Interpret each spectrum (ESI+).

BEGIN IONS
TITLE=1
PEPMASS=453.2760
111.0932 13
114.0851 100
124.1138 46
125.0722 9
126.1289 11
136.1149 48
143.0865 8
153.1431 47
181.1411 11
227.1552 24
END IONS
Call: Low-mass fragments fit 143.0865 C11H11+, 126.1289 C8H16N+, 125.0722 C6H9N2O+. Formula: undetermined. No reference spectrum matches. Eluted at 384 s.

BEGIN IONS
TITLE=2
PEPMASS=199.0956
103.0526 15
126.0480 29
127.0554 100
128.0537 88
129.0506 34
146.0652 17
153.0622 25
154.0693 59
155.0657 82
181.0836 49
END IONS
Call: Losses from the precursor: H2O to 181.0836. Formula: undetermined. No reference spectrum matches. Eluted at 385 s.

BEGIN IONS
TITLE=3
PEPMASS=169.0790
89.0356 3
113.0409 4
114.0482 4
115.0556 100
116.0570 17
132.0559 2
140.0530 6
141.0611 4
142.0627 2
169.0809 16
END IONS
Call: Formula candidates: C8H10FN2O+ (52% of fragment height). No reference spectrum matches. Eluted at 385 s.

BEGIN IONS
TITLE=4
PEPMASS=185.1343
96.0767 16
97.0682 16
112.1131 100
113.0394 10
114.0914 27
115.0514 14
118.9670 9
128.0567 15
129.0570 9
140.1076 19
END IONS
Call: Low-mass fragments fit 113.0394 C9H5+. Formula: undetermined. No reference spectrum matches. Eluted at 386 s.

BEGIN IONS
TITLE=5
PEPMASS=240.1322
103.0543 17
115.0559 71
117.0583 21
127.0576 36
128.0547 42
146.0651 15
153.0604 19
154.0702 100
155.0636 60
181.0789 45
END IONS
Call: Formula: undetermined. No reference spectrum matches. Eluted at 392 s.

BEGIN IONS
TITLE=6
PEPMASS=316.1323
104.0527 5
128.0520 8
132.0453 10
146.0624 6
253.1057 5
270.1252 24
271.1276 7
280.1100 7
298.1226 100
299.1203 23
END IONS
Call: Losses from the precursor: CH2O2 to 270.1252. Formula candidates: C14H23NO5P+ (50% of fragment height). If right, neutral C14H22NO5P, [M+H]+. If C14H23NO5P+: peaks explained: 298.1226 C14H21NO4P+, 280.1100 C14H19NO3P+, 270.1252 C13H21NO3P+, 132.0453 C8H6NO+. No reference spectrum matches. Eluted at 396 s.

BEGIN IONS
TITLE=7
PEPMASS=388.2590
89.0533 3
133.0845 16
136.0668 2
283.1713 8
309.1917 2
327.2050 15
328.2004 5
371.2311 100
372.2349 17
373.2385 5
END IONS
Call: Losses from the precursor: NH3 to 371.2311. Formula: undetermined. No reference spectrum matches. Eluted at 399 s.

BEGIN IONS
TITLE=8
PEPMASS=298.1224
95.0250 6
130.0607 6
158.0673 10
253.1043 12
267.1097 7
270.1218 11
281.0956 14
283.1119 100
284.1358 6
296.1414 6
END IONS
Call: Formula candidates: C13H20N3O3S+ (48% of fragment height). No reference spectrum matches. Eluted at 403 s.

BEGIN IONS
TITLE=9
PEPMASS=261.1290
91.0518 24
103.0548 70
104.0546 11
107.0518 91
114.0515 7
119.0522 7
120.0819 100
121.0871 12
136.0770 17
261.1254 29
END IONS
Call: Formula candidates: C11H21N2O3S+ (70% of fragment height). If right, neutral C11H20N2O3S, [M+H]+. If C11H21N2O3S+: main product ions: 136.0770 C8H10NO+, 120.0819 C8H10N+, 119.0522 C5H11OS+, 107.0518 C4H11OS+, 103.0548 C8H7+. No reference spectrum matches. Eluted at 404 s.

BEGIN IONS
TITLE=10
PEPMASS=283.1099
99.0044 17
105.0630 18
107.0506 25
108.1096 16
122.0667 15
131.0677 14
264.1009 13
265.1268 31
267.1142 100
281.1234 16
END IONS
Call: Ion formula probably C16H15N2O3+. Eluted at 415 s.

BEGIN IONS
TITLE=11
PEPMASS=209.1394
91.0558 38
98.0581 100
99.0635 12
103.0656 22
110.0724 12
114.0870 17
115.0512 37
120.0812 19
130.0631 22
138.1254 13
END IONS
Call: Low-mass fragments fit 120.0812 C8H10N+. Commonly read as 120.0812 (phenylalanine immonium), though other structures fit. Formula: undetermined. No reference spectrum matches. Eluted at 416 s.

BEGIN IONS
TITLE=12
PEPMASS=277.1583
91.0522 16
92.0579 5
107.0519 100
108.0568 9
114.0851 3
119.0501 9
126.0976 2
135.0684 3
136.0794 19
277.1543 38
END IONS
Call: Formula candidates: C12H25N2O3S+ (60% of fragment height). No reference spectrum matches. Eluted at 425 s.

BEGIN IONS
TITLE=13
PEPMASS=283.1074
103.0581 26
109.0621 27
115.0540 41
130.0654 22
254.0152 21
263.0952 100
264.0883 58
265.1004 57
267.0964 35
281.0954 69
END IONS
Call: Low-mass fragments fit 130.0654 C9H8N+, 115.0540 C9H7+. Commonly read as 130.0654 (indole methylene), though other structures fit. Formula: undetermined. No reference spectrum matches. Eluted at 443 s.

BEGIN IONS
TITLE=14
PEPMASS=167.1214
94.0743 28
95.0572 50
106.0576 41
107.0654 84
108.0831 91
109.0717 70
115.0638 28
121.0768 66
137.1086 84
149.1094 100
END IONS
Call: Losses from the precursor: H2O to 149.1094, CH2O to 137.1086. Formula: undetermined. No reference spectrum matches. Eluted at 443 s.

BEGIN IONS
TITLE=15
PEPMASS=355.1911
96.0843 10
281.1674 12
289.1656 12
307.1687 15 C19H24NaO2+ loss of CH4O2
309.1826 100 C19H26NaO2+ loss of CH2O2
310.1757 17
319.1692 79
320.1761 22
337.1688 15
353.1485 24
END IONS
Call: Ion formula probably C20H28NaO4+. Eluted at 446 s.

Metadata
MS platform: micrOTOF-Q II
Study design: Marine bacterial isolates were grown in A1 liquid medium and extracted with ethyl acetate for molecular networking. The runs cover different isolates plus a medium control.
Preparation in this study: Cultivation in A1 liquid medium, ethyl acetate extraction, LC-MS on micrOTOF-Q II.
Run details: run type: medium control; extract: ethyl acetate; material: culture extract; medium: A1 liquid medium
Dataset: Dataset Creation from GNPS Molcular Networking - LOTE03
